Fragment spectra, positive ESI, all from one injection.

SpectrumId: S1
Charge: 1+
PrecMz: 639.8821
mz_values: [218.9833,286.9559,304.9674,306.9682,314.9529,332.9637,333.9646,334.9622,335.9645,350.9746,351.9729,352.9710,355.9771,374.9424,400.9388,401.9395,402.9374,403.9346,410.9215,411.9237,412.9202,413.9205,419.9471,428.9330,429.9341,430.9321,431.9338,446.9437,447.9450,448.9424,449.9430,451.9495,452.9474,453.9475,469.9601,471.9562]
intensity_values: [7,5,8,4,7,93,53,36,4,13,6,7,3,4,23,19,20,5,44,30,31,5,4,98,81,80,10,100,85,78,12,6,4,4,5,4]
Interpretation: Likely inorganic or metal-containing ion. (p = 0.65). Elutes at 0.6 min.

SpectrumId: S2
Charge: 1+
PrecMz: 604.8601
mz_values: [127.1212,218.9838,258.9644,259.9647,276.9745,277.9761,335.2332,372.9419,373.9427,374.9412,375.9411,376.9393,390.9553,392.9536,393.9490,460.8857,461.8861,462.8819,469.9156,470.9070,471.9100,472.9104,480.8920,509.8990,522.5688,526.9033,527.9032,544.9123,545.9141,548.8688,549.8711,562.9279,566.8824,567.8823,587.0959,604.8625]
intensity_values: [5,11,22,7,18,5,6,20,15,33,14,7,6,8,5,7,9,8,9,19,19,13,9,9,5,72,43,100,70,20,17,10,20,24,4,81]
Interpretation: Likely inorganic or metal-containing ion. (p = 0.65). Elutes at 0.7 min.

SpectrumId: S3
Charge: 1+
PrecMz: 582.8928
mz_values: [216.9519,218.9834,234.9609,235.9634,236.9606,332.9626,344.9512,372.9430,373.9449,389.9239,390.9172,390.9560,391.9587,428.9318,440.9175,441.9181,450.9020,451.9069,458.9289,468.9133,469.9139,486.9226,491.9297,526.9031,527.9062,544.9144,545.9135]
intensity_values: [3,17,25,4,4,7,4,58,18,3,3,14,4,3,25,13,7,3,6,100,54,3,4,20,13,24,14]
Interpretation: Likely inorganic or metal-containing ion. (p = 0.80). Elutes at 0.7 min.

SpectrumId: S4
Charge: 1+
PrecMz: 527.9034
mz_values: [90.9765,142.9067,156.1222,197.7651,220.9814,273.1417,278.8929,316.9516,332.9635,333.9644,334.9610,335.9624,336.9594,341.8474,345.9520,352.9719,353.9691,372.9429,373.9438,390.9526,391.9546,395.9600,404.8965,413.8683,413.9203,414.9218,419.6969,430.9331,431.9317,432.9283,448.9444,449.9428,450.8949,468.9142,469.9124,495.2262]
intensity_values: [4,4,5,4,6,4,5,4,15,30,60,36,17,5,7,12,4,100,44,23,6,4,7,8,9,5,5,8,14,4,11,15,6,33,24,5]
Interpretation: Likely inorganic or metal-containing ion. (p = 0.65). Elutes at 0.7 min.

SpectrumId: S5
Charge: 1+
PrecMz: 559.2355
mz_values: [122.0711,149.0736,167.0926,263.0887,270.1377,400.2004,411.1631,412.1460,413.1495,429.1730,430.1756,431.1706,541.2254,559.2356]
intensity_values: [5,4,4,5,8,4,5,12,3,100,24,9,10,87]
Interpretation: Ion formula probably C23H39N6O6S2+. (p = 0.65). Elutes at 0.8 min.
Candidates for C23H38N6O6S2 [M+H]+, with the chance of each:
- CC(=C(CCO)SSCCNC(=O)CCNC(=O)C(O)C(C)(C)CO)N(C=O)Cc1cnc(C)nc1N (in silico): 14%
- not listed: 86%
Assigned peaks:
- 122.0711 C6H8N3+
- 412.1460 C17H26N5O3S2+ (loss of C6H13NO3)
- 429.1730 C17H29N6O3S2+ (loss of C6H10O3)
- 431.1706 C16H27N6O6S+ (loss of C7H12S)
- 541.2254 C23H37N6O5S2+ (loss of H2O)
- 559.2356 C23H39N6O6S2+ precursor

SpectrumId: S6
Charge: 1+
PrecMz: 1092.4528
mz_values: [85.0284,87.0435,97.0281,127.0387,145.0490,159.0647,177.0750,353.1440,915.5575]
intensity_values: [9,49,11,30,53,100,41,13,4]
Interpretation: Small ions: 87.0435 C4H7O2+, 85.0284 C4H5O2+. Formula: undetermined. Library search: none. Elutes at 1.1 min.

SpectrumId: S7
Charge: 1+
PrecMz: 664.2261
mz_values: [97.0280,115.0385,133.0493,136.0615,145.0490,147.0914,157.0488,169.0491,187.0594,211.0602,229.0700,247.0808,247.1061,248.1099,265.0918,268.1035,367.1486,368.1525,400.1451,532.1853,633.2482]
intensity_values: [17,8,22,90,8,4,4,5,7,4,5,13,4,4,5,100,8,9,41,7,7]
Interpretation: Small ions: 136.0615 C5H6N5+, 115.0385 C5H7O3+. Often a marker: 136.0615 (protonated adenine); isomers are possible. Formula: undetermined. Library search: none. Elutes at 1.1 min.

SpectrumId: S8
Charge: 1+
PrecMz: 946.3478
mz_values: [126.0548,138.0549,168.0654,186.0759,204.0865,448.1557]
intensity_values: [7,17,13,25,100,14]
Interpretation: Small ions: 168.0654 C8H10NO3+, 138.0549 C7H8NO2+, 126.0548 C6H8NO2+. Formula: undetermined. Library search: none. Elutes at 1.2 min.

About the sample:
Source: Ostreopsis
Instrument: LTQ Orbitrap Elite
Extract: PPL solid phase extraction at pH 8
Method: HCD 25 fragmentation
Material: culture supernatant
Data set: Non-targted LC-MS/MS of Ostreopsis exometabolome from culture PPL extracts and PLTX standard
